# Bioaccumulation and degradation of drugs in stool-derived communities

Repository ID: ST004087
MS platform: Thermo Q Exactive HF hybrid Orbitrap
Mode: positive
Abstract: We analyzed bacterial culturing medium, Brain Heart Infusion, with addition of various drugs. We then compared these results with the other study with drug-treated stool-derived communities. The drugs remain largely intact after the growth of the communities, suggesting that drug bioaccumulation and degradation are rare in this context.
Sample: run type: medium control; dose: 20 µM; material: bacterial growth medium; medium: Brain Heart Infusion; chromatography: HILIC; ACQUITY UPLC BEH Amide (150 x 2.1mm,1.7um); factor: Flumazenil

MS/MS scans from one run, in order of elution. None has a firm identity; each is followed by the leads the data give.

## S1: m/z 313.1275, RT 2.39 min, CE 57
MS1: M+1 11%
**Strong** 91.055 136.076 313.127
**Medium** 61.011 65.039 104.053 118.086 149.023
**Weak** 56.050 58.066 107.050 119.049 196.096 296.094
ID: Fragments with one fitting formula: 149.023 C8H5O3+, 136.076 C8H10NO+, 118.086 C5H12NO2+, 91.055 C7H7+, 65.039 C5H5+. Possible markers: 149.023 (phthalate), 136.076 (tyrosine immonium), 91.055 (benzyl or tropylium). No confident formula. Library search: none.

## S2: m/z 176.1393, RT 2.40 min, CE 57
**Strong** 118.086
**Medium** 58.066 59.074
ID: Peaks explained: 118.086 C5H12NO2+, 58.066 C3H8N+. Best ion formula, uncertain: C7H18N3O2+. (p = 0.84)

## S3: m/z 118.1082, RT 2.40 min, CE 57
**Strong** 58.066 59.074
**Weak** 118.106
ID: Likely multiply charged ion. Another ion of the same compound would help confirm this. (p = 0.90) The spectrum may be mixed.

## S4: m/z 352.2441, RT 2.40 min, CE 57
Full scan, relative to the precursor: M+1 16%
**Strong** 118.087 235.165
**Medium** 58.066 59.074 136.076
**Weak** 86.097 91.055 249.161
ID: Fragments with one fitting formula: 136.076 C8H10NO+, 118.087 C5H12NO2+, 58.066 C3H8N+. Formula candidates: C15H34N3O6+ 0.11. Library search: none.

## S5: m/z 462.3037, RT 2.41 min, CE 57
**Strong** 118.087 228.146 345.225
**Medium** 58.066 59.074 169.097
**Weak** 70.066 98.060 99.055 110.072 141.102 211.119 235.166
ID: Fragments with one fitting formula: 169.097 C8H13N2O2+, 118.087 C5H12NO2+, 58.066 C3H8N+. No confident formula. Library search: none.

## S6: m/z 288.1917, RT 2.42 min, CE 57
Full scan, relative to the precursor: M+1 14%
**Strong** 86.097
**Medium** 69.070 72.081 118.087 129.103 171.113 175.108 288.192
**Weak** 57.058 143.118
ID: [M+H]+ of C13H25N3O4; a weak lead is Ile-Gly-Val, CCC(C)C(N)C(=O)NCC(=O)NC(C(=O)O)C(C)C or something close to it. (p = 0.57).
Candidates for C13H25N3O4 [M+H]+, with the chance of each: Ile-Gly-Val, CCC(C)C(N)C(=O)NCC(=O)NC(C(=O)O)C(C)C 0.57 | Leu-Gly-Val, CC(C)CC(N)C(=O)NCC(=O)NC(C(=O)O)C(C)C 0.06 | not listed 0.37

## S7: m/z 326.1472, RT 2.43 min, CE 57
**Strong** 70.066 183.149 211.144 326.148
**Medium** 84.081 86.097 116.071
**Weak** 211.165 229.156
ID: Fragments with one fitting formula: 116.071 C5H10NO2+, 86.097 C5H12N+, 84.081 C5H10N+, 70.066 C4H8N+. Possible markers: 70.066 (proline immonium). No confident formula. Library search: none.

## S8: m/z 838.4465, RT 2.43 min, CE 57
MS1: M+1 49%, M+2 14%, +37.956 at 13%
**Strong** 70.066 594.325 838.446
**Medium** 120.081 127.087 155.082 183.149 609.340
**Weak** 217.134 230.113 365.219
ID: Fragment formulas: 594.325 C27H44N7O8+, 70.066 C4H8N+. [M+H]+ of C41H59N9O10; a weak lead is CCC(C)C(NC(=O)C1CCCN1C(=O)CNC(=O)C1CCCN1C(=O)C(Cc1ccccc1)NC(=O)C1CCCN1)C(=O)N1CCCC1C(=O)NC(CC(N)=O)C(=O)O or something close to it. (p = 0.50).
Candidates for C41H59N9O10 [M+H]+, with the chance of each: CCC(C)C(NC(=O)C1CCCN1C(=O)CNC(=O)C1CCCN1C(=O)C(Cc1ccccc1)NC(=O)C1CCCN1)C(=O)N1CCCC1C(=O)NC(CC(N)=O)C(=O)O 0.42 | CC(C)CC(NC(=O)C1CCCN1C(=O)CNC(=O)C1CCCN1C(=O)C(Cc1ccccc1)NC(=O)C1CCCN1)C(=O)N1CCCC1C(=O)NC(CC(N)=O)C(=O)O (in silico) 0.03 | not listed 0.55

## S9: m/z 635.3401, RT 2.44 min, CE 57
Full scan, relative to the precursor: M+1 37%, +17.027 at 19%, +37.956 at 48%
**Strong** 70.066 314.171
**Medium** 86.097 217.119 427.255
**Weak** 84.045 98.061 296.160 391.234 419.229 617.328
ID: Fragments: 314.171 C14H24N3O5+, 217.119 C9H17N2O4+, 86.097 C5H12N+, 84.045 C4H6NO+, 70.066 C4H8N+. C30H47N6O9+; most likely C30H46N6O9 as [M+H]+. No structure assigned. (p = 0.78).
Candidates for C30H46N6O9 [M+H]+, with the chance of each: CC(C)CC(NC(=O)C1CCCN1C(=O)C1CCC(=O)N1)C(=O)N1CCCC1C(=O)N1CCCC1C(=O)NC(C(=O)O)C(C)O (in silico) 0.12 | not listed 0.88

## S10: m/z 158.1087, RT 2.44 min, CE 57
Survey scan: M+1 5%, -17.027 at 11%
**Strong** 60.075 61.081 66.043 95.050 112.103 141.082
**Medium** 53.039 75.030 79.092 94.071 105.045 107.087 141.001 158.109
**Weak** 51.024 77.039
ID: Losses from the precursor: NH3 to 141.082, CH2O2 to 112.103. No confident formula. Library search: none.

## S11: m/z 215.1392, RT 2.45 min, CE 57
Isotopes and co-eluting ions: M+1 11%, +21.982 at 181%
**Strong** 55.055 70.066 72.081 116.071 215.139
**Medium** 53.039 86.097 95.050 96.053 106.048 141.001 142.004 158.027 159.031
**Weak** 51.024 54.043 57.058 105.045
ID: [M+H]+ of C10H18N2O3; a weak lead is Valylproline, CC(C)C(N)C(=O)N1CCCC1C(=O)O or something close to it. (p = 0.63).
Candidates for C10H18N2O3 [M+H]+, with the chance of each: Valylproline, CC(C)C(N)C(=O)N1CCCC1C(=O)O 0.63 | not listed 0.37

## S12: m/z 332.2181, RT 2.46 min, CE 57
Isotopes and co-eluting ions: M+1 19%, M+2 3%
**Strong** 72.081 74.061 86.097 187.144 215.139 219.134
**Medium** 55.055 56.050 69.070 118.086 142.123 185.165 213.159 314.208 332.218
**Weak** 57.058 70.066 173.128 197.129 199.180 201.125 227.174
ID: Peaks explained: 219.134 C9H19N2O4+, 215.139 C10H19N2O3+, 86.097 C5H12N+, 72.081 C4H10N+. [M+H]+ of C15H29N3O5; a weak lead is Ile-Thr-Val, CCC(C)C(N)C(=O)NC(C(=O)NC(C(=O)O)C(C)C)C(C)O or something close to it. (p = 0.52).
Candidates for C15H29N3O5 [M+H]+, with the chance of each: Ile-Thr-Val, CCC(C)C(N)C(=O)NC(C(=O)NC(C(=O)O)C(C)C)C(C)O 0.41 | Leu-Thr-Val, CC(C)CC(N)C(=O)NC(C(=O)NC(C(=O)O)C(C)C)C(C)O 0.07 | not listed 0.52

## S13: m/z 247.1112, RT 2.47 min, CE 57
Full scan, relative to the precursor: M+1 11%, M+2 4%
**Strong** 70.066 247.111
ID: [M+H]+ of C10H18N2O3S; probably Methionylproline, CSCCC(N)C(=O)N1CCCC1C(=O)O or a near isomer. (p = 0.72).
Candidates for C10H18N2O3S [M+H]+, with the chance of each: Methionylproline, CSCCC(N)C(=O)N1CCCC1C(=O)O 0.72 | Prolyl-Methionine, CSCCC(NC(=O)C1CCCN1)C(=O)O 0.04 | not listed 0.24

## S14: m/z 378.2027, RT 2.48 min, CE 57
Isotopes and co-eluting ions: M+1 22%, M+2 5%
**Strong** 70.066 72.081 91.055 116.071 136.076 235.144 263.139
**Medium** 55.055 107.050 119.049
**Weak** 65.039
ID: Main product ions: 136.076 C8H10NO+, 116.071 C5H10NO2+, 91.055 C7H7+, 70.066 C4H8N+. [M+H]+ of C19H27N3O5; a weak lead is Tyr-Val-Pro, CC(C)C(NC(=O)C(N)Cc1ccc(O)cc1)C(=O)N1CCCC1C(=O)O or something close to it. (p = 0.52).
Candidates for C19H27N3O5 [M+H]+, with the chance of each: Val-Tyr-Pro, CC(C)C(N)C(=O)NC(Cc1ccc(O)cc1)C(=O)N1CCCC1C(=O)O 0.27 | Tyr-Val-Pro, CC(C)C(NC(=O)C(N)Cc1ccc(O)cc1)C(=O)N1CCCC1C(=O)O 0.20 | not listed 0.53

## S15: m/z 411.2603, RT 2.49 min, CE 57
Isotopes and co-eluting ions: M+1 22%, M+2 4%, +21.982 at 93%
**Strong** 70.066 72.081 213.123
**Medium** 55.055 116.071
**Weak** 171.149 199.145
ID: [M+H]+ of C20H34N4O5; probably CC(C)C(N)C(=O)NC(C(=O)N1CCCC1C(=O)N1CCCC1C(=O)O)C(C)C or a near isomer. (p = 0.74).
Candidates for C20H34N4O5 [M+H]+, with the chance of each: CC(C)C(N)C(=O)NC(C(=O)N1CCCC1C(=O)N1CCCC1C(=O)O)C(C)C 0.74 | not listed 0.26
